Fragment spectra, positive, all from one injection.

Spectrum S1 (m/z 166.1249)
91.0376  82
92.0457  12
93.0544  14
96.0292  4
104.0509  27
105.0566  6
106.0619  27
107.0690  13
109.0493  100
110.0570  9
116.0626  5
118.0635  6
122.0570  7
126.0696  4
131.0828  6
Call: Not annotated. tR 12.7 min.

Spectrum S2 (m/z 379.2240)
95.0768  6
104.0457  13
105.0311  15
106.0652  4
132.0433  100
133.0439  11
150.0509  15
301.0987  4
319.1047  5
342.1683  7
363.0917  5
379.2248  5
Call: Candidate ion formulas, none certain: C20H31N2O5+, score 0.09. tR 12.8 min.

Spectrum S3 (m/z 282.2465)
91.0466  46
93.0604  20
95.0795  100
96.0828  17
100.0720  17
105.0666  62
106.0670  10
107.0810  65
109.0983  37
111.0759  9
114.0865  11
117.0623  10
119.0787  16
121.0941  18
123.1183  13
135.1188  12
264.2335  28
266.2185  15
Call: Neutral losses: H2O to 264.2335. Low-mass fragments fit 135.1188 C10H15+, 123.1183 C9H15+. tR 12.9 min.

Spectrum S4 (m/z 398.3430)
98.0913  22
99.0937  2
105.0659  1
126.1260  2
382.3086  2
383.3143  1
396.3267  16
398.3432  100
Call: Ion formula C27H44NO+; adduct and structure open. tR 13.1 min.

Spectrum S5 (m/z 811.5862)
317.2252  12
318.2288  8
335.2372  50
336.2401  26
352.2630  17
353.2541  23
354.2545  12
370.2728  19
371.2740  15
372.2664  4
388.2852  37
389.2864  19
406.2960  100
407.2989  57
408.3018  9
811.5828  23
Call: Tentative composition C48H79N2O8+. (p = 0.76). tR 13.1 min.
Peak assignments: 318.2288 C16H32NO5+; 336.2401 C16H34NO6+; 352.2630 C24H34NO+; 353.2541 C17H37O7+; 370.2728 C24H36NO2+; 388.2852 C24H38NO3+; 406.2960 C24H40NO4+; 811.5828 C48H79N2O8+ precursor

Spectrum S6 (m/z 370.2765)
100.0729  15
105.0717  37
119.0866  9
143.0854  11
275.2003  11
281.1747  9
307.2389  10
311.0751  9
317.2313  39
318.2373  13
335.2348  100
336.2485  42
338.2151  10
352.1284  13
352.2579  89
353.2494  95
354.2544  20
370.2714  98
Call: Tentative composition C24H36NO2+. (p = 0.82). tR 13.1 min.
Peak assignments: 105.0717 C8H9+; 119.0866 C9H11+; 143.0854 C11H11+; 275.2003 C18H27O2+; 307.2389 C23H31+; 335.2348 C24H31O+; 353.2494 C24H33O2+; 370.2714 C24H36NO2+ precursor

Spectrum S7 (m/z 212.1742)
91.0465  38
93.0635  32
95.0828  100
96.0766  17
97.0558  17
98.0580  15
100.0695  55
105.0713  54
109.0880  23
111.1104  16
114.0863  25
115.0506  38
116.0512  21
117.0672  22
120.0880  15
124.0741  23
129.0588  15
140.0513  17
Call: Unknown. tR 13.3 min.

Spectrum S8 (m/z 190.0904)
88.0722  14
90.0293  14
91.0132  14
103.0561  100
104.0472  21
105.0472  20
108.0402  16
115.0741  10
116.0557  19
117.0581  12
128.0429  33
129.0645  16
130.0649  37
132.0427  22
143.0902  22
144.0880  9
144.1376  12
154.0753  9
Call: Tentative composition C8H16NO2S+. Some main peaks are unassigned, so the spectrum may be mixed. tR 13.3 min.

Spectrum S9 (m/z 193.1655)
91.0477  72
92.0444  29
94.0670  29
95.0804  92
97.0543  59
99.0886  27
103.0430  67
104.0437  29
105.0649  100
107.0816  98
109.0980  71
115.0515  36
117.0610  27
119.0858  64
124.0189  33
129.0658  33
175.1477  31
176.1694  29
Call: Not annotated. tR 13.4 min.

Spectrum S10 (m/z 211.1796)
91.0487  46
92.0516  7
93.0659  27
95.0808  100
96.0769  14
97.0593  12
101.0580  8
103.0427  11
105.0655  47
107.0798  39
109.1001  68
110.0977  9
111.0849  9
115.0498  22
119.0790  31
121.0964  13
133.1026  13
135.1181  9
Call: Low-mass fragments fit 135.1181 C10H15+, 110.0977 C7H12N+. tR 13.4 min.

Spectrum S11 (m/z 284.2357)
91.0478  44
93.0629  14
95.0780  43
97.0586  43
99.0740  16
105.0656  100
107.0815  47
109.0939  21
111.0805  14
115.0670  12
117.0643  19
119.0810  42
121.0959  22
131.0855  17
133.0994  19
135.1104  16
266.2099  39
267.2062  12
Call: Neutral losses: NH3 to 267.2062. tR 13.4 min.

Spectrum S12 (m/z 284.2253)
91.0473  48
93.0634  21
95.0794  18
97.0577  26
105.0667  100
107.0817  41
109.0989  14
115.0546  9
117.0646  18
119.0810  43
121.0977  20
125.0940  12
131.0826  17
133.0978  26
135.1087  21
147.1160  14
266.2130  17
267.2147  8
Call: Neutral losses: H2O to 266.2130. tR 13.4 min.

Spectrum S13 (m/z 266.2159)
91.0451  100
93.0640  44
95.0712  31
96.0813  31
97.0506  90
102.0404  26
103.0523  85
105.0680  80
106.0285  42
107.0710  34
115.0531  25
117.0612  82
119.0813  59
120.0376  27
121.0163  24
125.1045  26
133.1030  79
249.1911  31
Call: No confident match or formula. tR 13.5 min.

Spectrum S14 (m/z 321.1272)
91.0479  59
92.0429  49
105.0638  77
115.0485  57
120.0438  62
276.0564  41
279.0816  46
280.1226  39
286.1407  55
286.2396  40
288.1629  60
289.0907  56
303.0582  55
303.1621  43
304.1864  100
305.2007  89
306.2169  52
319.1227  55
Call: Neutral losses: C3H6 to 279.0816. Low-mass fragments fit 115.0485 C4H7N2O2+. tR 13.5 min.

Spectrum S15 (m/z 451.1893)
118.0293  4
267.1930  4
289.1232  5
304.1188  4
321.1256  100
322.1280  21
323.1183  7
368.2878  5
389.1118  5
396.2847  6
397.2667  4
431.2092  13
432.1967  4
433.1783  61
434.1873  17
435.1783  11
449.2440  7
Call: Neutral losses: H2O to 433.1783. Candidate ion formulas, none certain: C25H27N2O6+, score 0.38. tR 13.5 min.

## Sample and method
Listed for the study as a whole: Salinispora, Pseudomonas stutzeri, Pseudomonas plecoglossicida, Bacillus velezensis
Instrument: micrOTOF-Q II
Preparation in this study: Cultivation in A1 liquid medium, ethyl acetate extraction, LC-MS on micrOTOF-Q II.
Study design: Marine bacterial isolates were grown in A1 liquid medium and extracted with ethyl acetate for molecular networking. The runs cover different isolates plus a medium control.
Medium: A1 liquid medium
Extract: ethyl acetate
Material: culture extract
Dataset: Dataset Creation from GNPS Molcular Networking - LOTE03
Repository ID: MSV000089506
